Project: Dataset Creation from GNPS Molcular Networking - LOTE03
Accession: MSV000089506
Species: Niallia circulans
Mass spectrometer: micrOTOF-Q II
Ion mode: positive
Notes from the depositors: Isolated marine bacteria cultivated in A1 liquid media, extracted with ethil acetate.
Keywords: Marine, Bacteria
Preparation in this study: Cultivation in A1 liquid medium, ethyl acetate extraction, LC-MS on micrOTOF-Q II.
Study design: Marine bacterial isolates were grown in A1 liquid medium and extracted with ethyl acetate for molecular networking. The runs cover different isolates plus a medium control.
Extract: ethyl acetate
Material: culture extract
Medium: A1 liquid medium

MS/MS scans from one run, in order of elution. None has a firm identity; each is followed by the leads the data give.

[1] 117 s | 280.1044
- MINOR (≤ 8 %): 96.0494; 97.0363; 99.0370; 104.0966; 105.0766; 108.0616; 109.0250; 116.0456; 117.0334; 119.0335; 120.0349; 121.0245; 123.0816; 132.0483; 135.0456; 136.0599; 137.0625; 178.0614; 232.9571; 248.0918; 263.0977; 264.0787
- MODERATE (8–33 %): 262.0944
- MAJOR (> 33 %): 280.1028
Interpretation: Likely formula C11H13N5O4 ([M+H]+, ion C11H14N5O4+).
Possible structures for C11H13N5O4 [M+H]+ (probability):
- CN1CCN(c2ccc([N+](=O)[O-])c3no[n+]([O-])c23)CC1, p=0.26
- decoyinine, C=C1OC(CO)(n2cnc3c(N)ncnc32)C(O)C1O, p=0.19
- Nc1ncnc2c1ncn2C1C(O)C2OC2(CO)C1O, p=0.09
- Nc1ncnc2c1ncn2C1CC(C(=O)O)C(O)C1O, p=0.05
- none of these, p=0.41
Peak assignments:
- 119.0335 C4H7O4+
- 121.0245 C2H5N2O4+
- 136.0599 C4H10NO4+
- 262.0944 C11H12N5O3+
- 280.1028 C11H14N5O4+ precursor

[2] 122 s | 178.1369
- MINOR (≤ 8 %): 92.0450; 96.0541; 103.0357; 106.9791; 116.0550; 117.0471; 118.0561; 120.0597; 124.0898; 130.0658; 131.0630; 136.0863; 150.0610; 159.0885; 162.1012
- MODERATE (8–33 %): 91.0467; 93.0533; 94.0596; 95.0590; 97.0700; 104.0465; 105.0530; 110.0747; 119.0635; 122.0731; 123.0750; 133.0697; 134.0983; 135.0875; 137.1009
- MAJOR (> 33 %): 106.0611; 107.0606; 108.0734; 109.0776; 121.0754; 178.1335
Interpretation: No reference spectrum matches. Formula: undetermined. Neutral losses: C3H9N to 119.0635, C5H8 to 110.0747.

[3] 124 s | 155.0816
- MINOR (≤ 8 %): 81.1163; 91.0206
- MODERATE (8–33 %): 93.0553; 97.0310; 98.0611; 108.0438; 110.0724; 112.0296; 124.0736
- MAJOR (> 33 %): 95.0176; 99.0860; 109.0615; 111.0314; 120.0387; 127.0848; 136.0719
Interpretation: Likely formula C7H10N2O2 ([M+H]+, ion C7H11N2O2+). Some main peaks are unassigned, so the spectrum may be mixed.
